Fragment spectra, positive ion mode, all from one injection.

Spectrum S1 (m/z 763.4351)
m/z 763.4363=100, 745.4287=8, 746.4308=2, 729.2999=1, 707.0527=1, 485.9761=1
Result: Ion formula probably C43H64NaO10+. A better scan would help confirm this. Elutes at 9.0 min.
Fragment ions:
745.4287: C43H62NaO9+
763.4363: precursor

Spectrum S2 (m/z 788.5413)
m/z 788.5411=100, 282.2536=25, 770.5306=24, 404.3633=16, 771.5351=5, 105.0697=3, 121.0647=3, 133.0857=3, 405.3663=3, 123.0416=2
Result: Precursor loses H2O to 770.5306. By mass alone: 133.0857 C6H13O3+, 121.0647 C8H9O+, 105.0697 C8H9+. Elutes at 6.7 min.

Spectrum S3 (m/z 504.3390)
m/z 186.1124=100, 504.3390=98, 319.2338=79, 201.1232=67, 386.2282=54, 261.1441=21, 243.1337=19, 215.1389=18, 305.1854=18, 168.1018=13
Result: Unknown. Elutes at 2.1 min.

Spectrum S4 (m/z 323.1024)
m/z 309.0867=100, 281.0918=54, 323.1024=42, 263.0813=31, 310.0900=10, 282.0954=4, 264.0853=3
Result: [M+H]+ of C18H14N2O4; best candidate, uncertain: COC(=O)c1cc2c([nH]c3ccccc32)c(-c2ccc(CO)o2)n1. Elutes at 5.3 min.
Fragment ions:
263.0813: C16H11N2O2+
281.0918: C16H13N2O3+
309.0867: C17H13N2O4+
323.1024: precursor
Chance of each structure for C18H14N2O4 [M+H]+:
COC(=O)c1cc2c([nH]c3ccccc32)c(-c2ccc(CO)o2)n1: 0.63
not listed: 0.37

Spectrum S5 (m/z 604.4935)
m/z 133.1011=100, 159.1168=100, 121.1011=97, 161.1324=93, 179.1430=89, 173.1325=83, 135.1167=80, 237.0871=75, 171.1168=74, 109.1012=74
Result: Ion formula probably C37H66NO5+. Elutes at 8.2 min.
Fragment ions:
109.1012: C8H13+
121.1011: C9H13+
133.1011: C10H13+
135.1167: C10H15+
159.1168: C12H15+
161.1324: C12H17+
171.1168: C13H15+
173.1325: C13H17+
179.1430: C12H19O+

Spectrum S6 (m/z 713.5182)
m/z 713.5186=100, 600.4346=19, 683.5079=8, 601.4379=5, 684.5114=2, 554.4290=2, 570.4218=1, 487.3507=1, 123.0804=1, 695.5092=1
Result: Precursor loses CH2O to 683.5079. By mass alone: 123.0804 C8H11O+. Elutes at 8.6 min.

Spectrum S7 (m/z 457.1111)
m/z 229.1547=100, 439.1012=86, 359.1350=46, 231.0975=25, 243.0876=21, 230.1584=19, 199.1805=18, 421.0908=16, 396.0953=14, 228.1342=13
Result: Ion C17H22N4O9P+, likely [M+H]+ of C17H21N4O9P; structure open. Elutes at 2.0 min.
Fragment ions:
228.1342: C10H18N3O3+
231.0975: C9H15N2O5+
243.0876: C12H11N4O2+
359.1350: C17H19N4O5+
396.0953: C16H19N3O7P+
421.0908: C17H18N4O7P+
439.1012: C17H20N4O8P+
Chance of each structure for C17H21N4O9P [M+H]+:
flavin mononucleotide, Cc1cc2nc3c(O)nc(=O)nc-3n(CC(O)C(O)C(O)COP(=O)(O)O)c2cc1C: 0.36
Cc1cc2nc3c(=O)[nH]c(=O)nc-3n(CC(O)C(OP(=O)(O)O)C(O)CO)c2cc1C: 0.05
Cc1ccc2c(nc3c(=O)[nH]c(=O)nc-3n2CC(O)C(O)C(O)COP(=O)(O)O)c1C: 0.05
not listed: 0.54

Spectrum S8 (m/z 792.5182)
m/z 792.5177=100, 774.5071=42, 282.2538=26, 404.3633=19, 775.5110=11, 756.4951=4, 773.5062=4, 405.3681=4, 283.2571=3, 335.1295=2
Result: Precursor loses H2O to 774.5071, 2 H2O to 756.4951. Elutes at 5.3 min.

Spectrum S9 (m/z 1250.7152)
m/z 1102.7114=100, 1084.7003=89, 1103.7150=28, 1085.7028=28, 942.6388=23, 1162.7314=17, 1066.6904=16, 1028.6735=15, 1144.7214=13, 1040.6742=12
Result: Ion formula probably C62H105N3NaO21+. Elutes at 6.7 min.
Fragment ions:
1144.7214: C60H103N3NaO16+

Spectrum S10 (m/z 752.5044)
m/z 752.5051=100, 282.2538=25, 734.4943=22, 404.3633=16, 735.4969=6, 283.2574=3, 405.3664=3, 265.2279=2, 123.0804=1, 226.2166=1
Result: Precursor loses H2O to 734.4943. By mass alone: 123.0804 C8H11O+. Elutes at 5.2 min.

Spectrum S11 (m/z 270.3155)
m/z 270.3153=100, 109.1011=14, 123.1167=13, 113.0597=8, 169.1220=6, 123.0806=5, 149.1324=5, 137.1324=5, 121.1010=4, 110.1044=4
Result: Ion formula probably C18H40N+. Elutes at 7.6 min.

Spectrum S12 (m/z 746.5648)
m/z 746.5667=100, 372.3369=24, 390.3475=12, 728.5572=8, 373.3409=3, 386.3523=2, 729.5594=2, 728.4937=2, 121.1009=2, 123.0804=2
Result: By mass alone: 123.0804 C8H11O+, 121.1009 C9H13+. Elutes at 5.8 min.

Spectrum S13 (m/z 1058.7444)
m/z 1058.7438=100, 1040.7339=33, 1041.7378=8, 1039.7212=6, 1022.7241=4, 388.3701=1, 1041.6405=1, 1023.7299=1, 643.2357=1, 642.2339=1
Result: Precursor loses H2O to 1040.7339, 2 H2O to 1022.7241. Elutes at 6.6 min.

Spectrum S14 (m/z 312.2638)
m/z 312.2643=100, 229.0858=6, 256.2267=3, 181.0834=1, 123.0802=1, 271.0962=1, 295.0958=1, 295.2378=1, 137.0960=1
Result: By mass alone: 137.0960 C9H13O+, 123.0802 C8H11O+. Elutes at 5.5 min.

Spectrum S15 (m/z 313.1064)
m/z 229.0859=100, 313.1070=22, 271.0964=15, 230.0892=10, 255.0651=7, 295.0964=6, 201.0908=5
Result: Ion C18H17O5+, likely [M+H]+ of C18H16O5; structure open. Elutes at 5.3 min.
Fragment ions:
201.0908: C13H13O2+
229.0859: C14H13O3+
255.0651: C15H11O4+
271.0964: C16H15O4+
295.0964: C18H15O4+
313.1070: precursor
Chance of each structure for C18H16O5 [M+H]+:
Phaeochromycin C, CCCc1cc(=O)c2c(Cc3cc(O)cc(=O)o3)cccc2o1: 0.26
Phaeochromycin A, CCCc1cc(O)c2c(O)cccc2c1-c1cc(O)cc(=O)o1: 0.25
2,6-diacetyl-8,9b-dimethyldibenzofuran-1,3-dione, CC(=O)c1cc(C)cc2c1OC1=CC(=O)C(C(C)=O)C(=O)C12C: 0.05
not listed: 0.44

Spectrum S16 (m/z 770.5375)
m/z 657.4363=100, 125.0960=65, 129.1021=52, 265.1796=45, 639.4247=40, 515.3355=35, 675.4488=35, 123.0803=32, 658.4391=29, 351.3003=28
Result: Ion C42H76NO11+, likely [M+NH4]+ of C42H72O11; structure open. Elutes at 8.2 min.
Fragment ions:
123.0803: C8H11O+
125.0960: C8H13O+
265.1796: C16H25O3+
639.4247: C39H59O7+
657.4363: C39H61O8+
675.4488: C39H63O9+

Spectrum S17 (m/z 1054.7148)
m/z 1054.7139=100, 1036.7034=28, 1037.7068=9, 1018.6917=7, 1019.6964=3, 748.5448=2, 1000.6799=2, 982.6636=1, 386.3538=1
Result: Precursor loses H2O to 1036.7034, 2 H2O to 1018.6917. Elutes at 5.9 min.

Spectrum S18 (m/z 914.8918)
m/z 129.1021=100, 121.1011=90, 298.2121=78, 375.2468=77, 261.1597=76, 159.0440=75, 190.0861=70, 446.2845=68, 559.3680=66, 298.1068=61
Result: By mass alone: 129.1021 C6H13N2O+, 121.1011 C9H13+. Elutes at 6.0 min.

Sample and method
Acquired on: Q Exactive
Run type: pooled QC
Method: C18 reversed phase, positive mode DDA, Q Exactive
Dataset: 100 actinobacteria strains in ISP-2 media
